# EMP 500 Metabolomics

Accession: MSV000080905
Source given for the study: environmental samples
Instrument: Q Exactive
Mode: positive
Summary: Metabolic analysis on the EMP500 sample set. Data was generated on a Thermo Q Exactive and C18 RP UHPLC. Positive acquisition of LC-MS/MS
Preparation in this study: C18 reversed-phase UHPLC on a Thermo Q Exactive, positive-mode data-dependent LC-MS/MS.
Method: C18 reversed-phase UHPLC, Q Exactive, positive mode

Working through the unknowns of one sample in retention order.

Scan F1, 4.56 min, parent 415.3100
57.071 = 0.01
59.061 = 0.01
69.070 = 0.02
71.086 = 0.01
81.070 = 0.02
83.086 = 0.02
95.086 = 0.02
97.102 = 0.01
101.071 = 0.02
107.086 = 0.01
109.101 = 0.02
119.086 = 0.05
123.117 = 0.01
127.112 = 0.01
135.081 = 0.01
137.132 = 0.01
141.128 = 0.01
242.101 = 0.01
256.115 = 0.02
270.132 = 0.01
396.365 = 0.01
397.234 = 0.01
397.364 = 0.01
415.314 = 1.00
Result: Low-mass fragments fit 141.128 C9H17O+, 137.132 C10H17+, 135.081 C9H11O+, 127.112 C8H15O+, 123.117 C9H15+, 119.086 C9H11+, 109.101 C8H13+, 107.086 C8H11+, 101.071 C4H9N2O+, 97.102 C7H13+, 95.086 C7H11+, 83.086 C6H11+, 81.070 C6H9+, 71.086 C5H11+, 69.070 C5H9+, 59.061 C2H7N2+, 57.071 C4H9+.

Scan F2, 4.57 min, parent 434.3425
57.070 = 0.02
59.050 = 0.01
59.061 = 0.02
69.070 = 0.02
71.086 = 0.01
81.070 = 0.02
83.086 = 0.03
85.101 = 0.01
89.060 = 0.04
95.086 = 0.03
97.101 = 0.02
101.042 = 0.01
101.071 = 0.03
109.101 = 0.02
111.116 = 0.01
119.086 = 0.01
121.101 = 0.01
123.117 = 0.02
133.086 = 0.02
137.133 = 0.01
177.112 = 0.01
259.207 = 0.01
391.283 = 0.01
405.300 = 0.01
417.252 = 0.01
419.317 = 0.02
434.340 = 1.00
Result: Low-mass fragments fit 137.133 C10H17+, 123.117 C9H15+, 121.101 C9H13+, 119.086 C9H11+, 111.116 C8H15+, 109.101 C8H13+, 101.071 C4H9N2O+, 97.101 C7H13+, 95.086 C7H11+, 89.060 C4H9O2+, 85.101 C6H13+, 83.086 C6H11+, 81.070 C6H9+, 71.086 C5H11+, 69.070 C5H9+, 59.061 C2H7N2+, 59.050 C3H7O+, 57.070 C4H9+. Often a marker: 89.060 (polyethylene glycol unit); isomers are possible.

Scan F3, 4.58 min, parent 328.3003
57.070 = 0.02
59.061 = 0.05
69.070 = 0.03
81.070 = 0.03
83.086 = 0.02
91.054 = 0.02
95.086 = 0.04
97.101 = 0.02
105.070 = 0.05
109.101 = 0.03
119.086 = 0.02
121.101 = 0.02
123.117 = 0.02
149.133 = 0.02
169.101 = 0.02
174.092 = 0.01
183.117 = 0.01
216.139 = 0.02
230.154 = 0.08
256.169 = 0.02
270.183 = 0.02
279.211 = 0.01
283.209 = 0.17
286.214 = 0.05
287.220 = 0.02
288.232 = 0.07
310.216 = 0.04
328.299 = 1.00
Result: Low-mass fragments fit 149.133 C11H17+, 123.117 C9H15+, 121.101 C9H13+, 119.086 C9H11+, 109.101 C8H13+, 105.070 C8H9+, 97.101 C7H13+, 95.086 C7H11+, 91.054 C7H7+, 83.086 C6H11+, 81.070 C6H9+, 69.070 C5H9+, 59.061 C2H7N2+, 57.070 C4H9+.
